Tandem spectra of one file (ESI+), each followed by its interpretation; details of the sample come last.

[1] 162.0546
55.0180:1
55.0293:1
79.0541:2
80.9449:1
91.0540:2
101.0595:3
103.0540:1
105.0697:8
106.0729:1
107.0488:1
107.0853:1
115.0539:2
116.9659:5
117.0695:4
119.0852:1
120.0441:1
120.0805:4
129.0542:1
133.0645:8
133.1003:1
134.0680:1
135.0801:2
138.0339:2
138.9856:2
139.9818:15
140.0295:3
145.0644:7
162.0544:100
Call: Ion formula probably C9H8NO2+. Eluted at 3.0 min.

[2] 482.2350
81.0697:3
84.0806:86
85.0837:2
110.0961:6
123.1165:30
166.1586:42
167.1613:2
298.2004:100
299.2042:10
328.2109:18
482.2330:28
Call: Likely formula C22H37NO9 ([M+Na]+, ion C22H37NNaO9+). This ion alone may not settle the call. Eluted at 3.0 min.
Peak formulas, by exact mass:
482.2330 = C22H37NNaO9+ (precursor)
328.2109 = C17H30NO5+
298.2004 = C16H28NO4+
166.1586 = C11H20N+
123.1165 = C9H15+
110.0961 = C7H12N+
84.0806 = C5H10N+

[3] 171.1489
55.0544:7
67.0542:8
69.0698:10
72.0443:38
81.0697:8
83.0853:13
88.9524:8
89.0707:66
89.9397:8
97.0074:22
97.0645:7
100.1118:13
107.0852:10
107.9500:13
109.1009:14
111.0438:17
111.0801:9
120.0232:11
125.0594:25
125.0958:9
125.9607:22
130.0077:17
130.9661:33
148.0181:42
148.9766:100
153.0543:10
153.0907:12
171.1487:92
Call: Likely formula C9H18N2O ([M+H]+, ion C9H19N2O+). Much of the strong signal is not assigned to this ion. Eluted at 3.0 min.

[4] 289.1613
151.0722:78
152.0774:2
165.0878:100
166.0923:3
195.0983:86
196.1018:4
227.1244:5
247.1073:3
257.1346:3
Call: Composition C10H21N6O4+; not identified further. Class: Organooxygen compounds. Eluted at 3.1 min.
Peak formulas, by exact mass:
227.1244 = C8H15N6O2+
195.0983 = C7H11N6O+

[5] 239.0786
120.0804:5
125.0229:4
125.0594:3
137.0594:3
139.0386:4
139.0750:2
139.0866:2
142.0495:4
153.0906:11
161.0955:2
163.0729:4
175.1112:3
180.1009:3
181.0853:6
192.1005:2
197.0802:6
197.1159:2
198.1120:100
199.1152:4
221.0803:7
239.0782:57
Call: Ion formula probably C12H12N2NaO2+. This ion alone may not settle the call. Much of the strong signal is not assigned to this ion. Eluted at 3.1 min.

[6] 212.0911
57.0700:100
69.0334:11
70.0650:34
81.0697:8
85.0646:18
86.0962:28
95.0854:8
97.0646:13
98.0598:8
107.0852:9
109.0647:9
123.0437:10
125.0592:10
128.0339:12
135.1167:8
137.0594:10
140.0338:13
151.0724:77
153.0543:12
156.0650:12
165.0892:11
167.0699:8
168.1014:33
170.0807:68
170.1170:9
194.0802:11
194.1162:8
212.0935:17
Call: Likely formula C10H13NO4 ([M+H]+, ion C10H14NO4+). Eluted at 3.1 min.
Peak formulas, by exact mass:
212.0935 = C10H14NO4+ (precursor)
194.0802 = C10H12NO3+
170.0807 = C8H12NO3+
168.1014 = C9H14NO2+
167.0699 = C9H11O3+
156.0650 = C7H10NO3+
153.0543 = C8H9O3+
140.0338 = C6H6NO3+
137.0594 = C8H9O2+
128.0339 = C5H6NO3+
125.0592 = C7H9O2+
123.0437 = C7H7O2+
109.0647 = C7H9O+
107.0852 = C8H11+
98.0598 = C5H8NO+
97.0646 = C6H9O+
95.0854 = C7H11+
85.0646 = C5H9O+
81.0697 = C6H9+
70.0650 = C4H8N+
69.0334 = C4H5O+
57.0700 = C4H9+

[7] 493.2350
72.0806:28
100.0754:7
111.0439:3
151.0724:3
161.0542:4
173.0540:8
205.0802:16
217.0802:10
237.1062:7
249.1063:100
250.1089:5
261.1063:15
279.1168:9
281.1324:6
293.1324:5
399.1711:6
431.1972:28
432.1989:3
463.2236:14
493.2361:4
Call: Losses from the precursor: CH2O to 463.2236. Fragments with one fitting formula: 100.0754 C5H10NO+, 72.0806 C4H10N+. No confident formula. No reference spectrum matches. Eluted at 3.1 min.

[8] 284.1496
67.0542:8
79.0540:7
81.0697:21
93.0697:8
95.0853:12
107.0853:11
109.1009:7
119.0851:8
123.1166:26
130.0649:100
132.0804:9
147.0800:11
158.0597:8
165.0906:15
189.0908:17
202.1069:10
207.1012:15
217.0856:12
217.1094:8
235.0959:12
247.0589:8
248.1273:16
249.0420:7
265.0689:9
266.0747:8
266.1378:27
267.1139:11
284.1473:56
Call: Ion formula probably C14H22NO5+. This scan alone may not settle the call. Eluted at 3.1 min.
Peak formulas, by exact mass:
284.1473 = C14H22NO5+ (precursor)
266.1378 = C14H20NO4+
248.1273 = C14H18NO3+
235.0959 = C13H15O4+
217.0856 = C13H13O3+
207.1012 = C12H15O3+
202.1069 = C9H16NO4+
189.0908 = C12H13O2+
165.0906 = C10H13O2+
147.0800 = C10H11O+
132.0804 = C9H10N+
130.0649 = C9H8N+
123.1166 = C9H15+
119.0851 = C9H11+
109.1009 = C8H13+
107.0853 = C8H11+
95.0853 = C7H11+
93.0697 = C7H9+
81.0697 = C6H9+
79.0540 = C6H7+
67.0542 = C5H7+

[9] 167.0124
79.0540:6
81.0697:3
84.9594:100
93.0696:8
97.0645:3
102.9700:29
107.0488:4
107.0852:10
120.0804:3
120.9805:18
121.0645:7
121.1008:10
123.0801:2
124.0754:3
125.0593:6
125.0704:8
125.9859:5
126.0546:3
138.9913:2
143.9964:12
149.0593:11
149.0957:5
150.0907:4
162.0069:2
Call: Likely inorganic or metal-containing ion. Eluted at 3.1 min.

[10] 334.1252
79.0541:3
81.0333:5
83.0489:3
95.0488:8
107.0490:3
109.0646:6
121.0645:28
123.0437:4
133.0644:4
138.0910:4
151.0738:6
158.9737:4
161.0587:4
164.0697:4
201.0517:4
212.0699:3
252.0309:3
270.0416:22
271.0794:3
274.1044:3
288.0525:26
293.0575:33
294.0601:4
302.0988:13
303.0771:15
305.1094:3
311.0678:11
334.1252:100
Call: Ion formula probably C15H21NNaO6+. Eluted at 3.1 min.

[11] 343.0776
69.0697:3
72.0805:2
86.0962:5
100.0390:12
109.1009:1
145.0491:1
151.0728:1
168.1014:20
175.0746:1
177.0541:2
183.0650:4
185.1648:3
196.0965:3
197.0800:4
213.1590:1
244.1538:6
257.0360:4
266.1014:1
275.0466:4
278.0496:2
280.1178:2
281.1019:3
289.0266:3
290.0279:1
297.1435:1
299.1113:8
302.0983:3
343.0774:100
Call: Fragments with one fitting formula: 109.1009 C8H13+, 100.0390 C4H6NO2+, 86.0962 C5H12N+, 72.0805 C4H10N+, 69.0697 C5H9+. Commonly read as 86.0962 (leucine or isoleucine immonium), though other structures fit. No confident formula. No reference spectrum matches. Eluted at 3.1 min.

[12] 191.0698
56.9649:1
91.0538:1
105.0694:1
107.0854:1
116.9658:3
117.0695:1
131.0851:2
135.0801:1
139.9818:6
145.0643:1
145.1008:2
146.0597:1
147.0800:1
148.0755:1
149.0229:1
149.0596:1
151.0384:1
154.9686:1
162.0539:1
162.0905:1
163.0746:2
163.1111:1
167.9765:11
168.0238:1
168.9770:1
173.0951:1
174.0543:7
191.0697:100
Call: Ion formula probably C11H11O3+. This scan alone may not settle the call. Eluted at 3.1 min.

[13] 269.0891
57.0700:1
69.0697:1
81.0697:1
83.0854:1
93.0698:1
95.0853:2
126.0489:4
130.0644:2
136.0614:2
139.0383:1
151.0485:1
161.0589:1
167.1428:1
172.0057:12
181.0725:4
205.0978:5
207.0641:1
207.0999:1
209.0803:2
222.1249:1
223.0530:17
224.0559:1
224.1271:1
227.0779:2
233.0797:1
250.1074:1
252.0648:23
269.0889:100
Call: Ion formula probably C13H14N2NaO3+. This ion alone may not settle the call. Eluted at 3.2 min.

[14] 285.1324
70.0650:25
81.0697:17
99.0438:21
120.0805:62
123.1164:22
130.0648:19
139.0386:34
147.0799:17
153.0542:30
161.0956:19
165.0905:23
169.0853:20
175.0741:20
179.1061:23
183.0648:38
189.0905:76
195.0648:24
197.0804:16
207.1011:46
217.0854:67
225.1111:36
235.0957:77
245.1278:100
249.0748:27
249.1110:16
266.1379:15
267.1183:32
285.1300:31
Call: Reads as calcium adduct ion (CaC8H25N2O6+). Eluted at 3.2 min.

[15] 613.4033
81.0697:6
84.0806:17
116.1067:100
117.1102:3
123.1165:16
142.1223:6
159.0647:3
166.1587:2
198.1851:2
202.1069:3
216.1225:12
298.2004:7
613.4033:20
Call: Ion formula probably C32H57N2O9+. Eluted at 3.2 min.
Peak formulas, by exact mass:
613.4033 = C32H57N2O9+ (precursor)
298.2004 = C16H28NO4+
216.1225 = C10H18NO4+
142.1223 = C8H16NO+
123.1165 = C9H15+
116.1067 = C6H14NO+
84.0806 = C5H10N+
81.0697 = C6H9+

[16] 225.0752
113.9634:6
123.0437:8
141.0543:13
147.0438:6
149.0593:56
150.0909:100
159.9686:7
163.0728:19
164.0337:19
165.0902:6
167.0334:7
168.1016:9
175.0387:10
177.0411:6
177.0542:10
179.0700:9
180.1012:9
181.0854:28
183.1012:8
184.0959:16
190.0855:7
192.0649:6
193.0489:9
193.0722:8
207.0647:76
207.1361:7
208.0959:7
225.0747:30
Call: Composition C11H13O5+; not identified further. Eluted at 3.2 min.
Ranked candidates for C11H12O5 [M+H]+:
4% Erinaceolactone F, COc1cc2c(c(O)c1CCO)COC2=O
4% COc1c(C)c(O)c(CO)c2c1C(=O)OC2
3% Multiforisin A, CC=Cc1oc(=O)c(CO)c(OC)c1C=O
89% not listed
Peak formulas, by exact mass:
225.0747 = C11H13O5+ (precursor)
207.0647 = C11H11O4+
193.0489 = C10H9O4+
181.0854 = C10H13O3+
179.0700 = C10H11O3+
177.0542 = C10H9O3+
175.0387 = C10H7O3+
167.0334 = C8H7O4+
149.0593 = C9H9O2+
147.0438 = C9H7O2+
141.0543 = C7H9O3+
123.0437 = C7H7O2+

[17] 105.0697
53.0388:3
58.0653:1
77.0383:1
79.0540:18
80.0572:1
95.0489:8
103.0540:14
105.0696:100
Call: Composition C8H9+; not identified further. Eluted at 3.2 min.

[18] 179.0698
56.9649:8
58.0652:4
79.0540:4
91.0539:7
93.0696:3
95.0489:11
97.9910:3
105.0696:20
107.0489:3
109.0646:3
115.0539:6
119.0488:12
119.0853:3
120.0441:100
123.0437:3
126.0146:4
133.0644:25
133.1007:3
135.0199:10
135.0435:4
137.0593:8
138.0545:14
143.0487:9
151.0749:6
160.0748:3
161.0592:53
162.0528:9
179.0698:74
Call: Likely formula C10H10O3 ([M+H]+, ion C10H11O3+). Eluted at 3.2 min.

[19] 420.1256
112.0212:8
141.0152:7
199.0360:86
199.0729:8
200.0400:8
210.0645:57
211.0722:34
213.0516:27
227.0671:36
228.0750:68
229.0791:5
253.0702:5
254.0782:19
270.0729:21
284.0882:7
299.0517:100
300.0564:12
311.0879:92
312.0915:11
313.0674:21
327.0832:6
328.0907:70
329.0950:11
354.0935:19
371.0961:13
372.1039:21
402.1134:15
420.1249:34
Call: Candidate ion formulas, none certain: C13H27NO12P+, score 0.40. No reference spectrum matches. Eluted at 3.2 min.

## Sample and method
Organism: Alternaria
Instrument: Q Exactive
Extract: ethyl acetate
Method: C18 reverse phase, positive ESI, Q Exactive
Material: fungal culture extract
Time: 3 weeks
Data set: Chemical and Genetic Fungal Diversity
